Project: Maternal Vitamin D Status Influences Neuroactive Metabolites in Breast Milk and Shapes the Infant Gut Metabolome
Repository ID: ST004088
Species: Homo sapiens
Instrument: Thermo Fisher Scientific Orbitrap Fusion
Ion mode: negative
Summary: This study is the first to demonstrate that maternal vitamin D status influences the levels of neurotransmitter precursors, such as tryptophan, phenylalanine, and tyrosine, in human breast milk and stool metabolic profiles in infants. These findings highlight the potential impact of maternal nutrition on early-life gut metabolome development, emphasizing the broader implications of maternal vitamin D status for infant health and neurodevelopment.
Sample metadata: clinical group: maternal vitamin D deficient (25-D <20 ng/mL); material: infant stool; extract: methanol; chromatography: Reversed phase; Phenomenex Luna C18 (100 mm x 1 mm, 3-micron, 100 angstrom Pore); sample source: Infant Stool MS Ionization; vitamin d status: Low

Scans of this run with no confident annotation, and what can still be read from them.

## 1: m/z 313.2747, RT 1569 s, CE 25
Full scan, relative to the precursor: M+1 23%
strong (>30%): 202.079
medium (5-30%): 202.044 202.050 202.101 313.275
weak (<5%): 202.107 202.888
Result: Tentative composition C19H37O3-. Some main peaks are unassigned, so the spectrum may be mixed.

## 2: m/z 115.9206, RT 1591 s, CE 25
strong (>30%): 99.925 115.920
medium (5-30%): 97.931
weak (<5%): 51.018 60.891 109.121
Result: Reads as inorganic or metal-containing ion. Estimated probability 0.65.

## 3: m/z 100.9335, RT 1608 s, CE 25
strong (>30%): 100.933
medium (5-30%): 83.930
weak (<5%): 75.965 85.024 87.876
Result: Reads as inorganic or metal-containing ion. Estimated probability 0.65.

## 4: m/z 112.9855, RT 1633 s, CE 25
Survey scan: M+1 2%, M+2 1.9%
strong (>30%): 68.995 [CF3- loss of CO2]
medium (5-30%): 55.698 58.050 97.675 112.986 [C2F3O2- precursor]
Result: Likely formula C2HF3O2 ([M-H]-, ion C2F3O2-). Class: Carboxylic acids and derivatives. This scan alone may not settle the call. Estimated probability 0.92.
Possible structures for C2HF3O2 [M-H]- (probability): Trifluoroacetic acid, O=C(O)C(F)(F)F, p=44% | 2,2-difluoro-2-hydroxyacetyl fluoride, O=C(F)C(O)(F)F, p=9% | difluoromethyl carbonofluoridate, O=C(F)OC(F)F, p=5% | not listed, p=42%

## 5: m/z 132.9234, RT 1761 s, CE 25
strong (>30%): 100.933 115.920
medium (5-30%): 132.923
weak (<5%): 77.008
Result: Reads as inorganic or metal-containing ion. This scan alone may not settle the call. Estimated probability 0.78.

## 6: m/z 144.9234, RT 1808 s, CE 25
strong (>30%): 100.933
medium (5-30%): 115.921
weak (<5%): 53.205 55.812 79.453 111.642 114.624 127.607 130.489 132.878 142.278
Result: Reads as inorganic or metal-containing ion. This scan alone may not settle the call. Estimated probability 0.78.

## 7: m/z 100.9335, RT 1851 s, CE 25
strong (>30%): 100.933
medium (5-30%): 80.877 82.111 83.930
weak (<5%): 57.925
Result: Reads as inorganic or metal-containing ion. Estimated probability 0.65.

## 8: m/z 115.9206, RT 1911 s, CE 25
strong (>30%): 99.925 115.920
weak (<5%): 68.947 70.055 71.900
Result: Reads as inorganic or metal-containing ion. Estimated probability 0.65.

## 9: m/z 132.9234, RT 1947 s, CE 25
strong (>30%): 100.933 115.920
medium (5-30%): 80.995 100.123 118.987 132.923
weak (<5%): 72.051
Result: Reads as inorganic or metal-containing ion. Estimated probability 0.65.

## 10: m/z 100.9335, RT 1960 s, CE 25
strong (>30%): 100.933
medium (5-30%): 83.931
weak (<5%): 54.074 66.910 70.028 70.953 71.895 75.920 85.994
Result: Reads as inorganic or metal-containing ion. Estimated probability 0.65.

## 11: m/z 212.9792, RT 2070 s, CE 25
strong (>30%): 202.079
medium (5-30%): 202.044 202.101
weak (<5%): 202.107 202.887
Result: Ion formula C4F7O2-; adduct and structure open. Some main peaks are unassigned, so the spectrum may be mixed.

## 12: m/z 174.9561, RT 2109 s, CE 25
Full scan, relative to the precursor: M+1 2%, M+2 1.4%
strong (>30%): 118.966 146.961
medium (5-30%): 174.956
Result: Reads as inorganic or metal-containing ion. Estimated probability 0.65.

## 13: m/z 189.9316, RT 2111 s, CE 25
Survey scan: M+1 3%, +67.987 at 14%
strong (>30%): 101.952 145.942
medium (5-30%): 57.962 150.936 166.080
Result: Reads as inorganic or metal-containing ion. Estimated probability 0.80.

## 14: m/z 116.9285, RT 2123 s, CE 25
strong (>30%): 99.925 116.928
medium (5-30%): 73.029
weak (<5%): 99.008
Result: No annotation.

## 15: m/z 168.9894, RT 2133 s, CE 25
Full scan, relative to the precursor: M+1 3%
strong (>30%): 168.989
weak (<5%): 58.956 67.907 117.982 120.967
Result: Reads as inorganic or metal-containing ion. Estimated probability 0.65.

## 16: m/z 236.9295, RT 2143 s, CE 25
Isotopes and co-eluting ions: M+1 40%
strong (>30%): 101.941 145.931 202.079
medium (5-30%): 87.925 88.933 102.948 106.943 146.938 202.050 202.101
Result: Reads as inorganic or metal-containing ion. Estimated probability 0.80.

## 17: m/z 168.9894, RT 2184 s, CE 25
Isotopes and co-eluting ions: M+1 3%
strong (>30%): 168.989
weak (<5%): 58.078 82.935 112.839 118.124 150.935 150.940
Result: Reads as inorganic or metal-containing ion. Estimated probability 0.65.

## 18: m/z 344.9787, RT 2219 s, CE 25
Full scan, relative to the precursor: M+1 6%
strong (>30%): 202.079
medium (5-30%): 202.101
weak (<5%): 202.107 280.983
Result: Tentative formulas, best first: C16H11BrClN2- (score 0.21, explains 42%).

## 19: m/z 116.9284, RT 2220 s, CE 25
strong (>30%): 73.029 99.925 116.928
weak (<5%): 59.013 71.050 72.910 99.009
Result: No annotation.

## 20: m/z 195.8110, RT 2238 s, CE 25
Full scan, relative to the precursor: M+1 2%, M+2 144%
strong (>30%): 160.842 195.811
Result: Reads as inorganic or metal-containing ion. Estimated probability 0.65.

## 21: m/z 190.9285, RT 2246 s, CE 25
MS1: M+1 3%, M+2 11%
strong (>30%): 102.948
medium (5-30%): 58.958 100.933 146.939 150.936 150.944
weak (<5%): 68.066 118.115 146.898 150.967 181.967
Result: Reads as inorganic or metal-containing ion. Estimated probability 0.80.

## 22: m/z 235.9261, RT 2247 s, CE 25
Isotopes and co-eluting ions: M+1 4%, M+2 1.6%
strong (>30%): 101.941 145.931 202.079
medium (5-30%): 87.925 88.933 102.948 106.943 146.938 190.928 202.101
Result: Reads as inorganic or metal-containing ion. Estimated probability 0.80.

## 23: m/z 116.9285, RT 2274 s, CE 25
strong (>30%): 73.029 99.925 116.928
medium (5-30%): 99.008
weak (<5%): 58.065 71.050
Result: Unassigned.

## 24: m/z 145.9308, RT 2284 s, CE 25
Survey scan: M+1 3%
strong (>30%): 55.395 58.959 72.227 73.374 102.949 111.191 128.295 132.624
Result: Reads as inorganic or metal-containing ion. Estimated probability 0.80.

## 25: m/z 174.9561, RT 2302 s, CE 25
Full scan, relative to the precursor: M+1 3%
strong (>30%): 118.966 146.961 [H5O5P2- loss of CO]
medium (5-30%): 101.915 168.795
Result: Tentative composition CH5O6P2-. Estimated probability 0.60.
Possible structures for CH6O6P2 [M-H]- (probability): Medronic acid, O=P(O)(O)CP(=O)(O)O, p=41% | not listed, p=59%

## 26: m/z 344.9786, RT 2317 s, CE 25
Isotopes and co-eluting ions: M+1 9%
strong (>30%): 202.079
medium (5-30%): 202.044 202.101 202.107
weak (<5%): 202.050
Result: Tentative formulas, best first: C16H11BrClN2- (score 0.17, explains 42%).

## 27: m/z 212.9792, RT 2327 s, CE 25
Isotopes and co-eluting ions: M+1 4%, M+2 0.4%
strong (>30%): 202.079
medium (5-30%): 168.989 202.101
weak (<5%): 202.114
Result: Ion formula C4F7O2-; adduct and structure open. Some main peaks are unassigned, so the spectrum may be mixed.
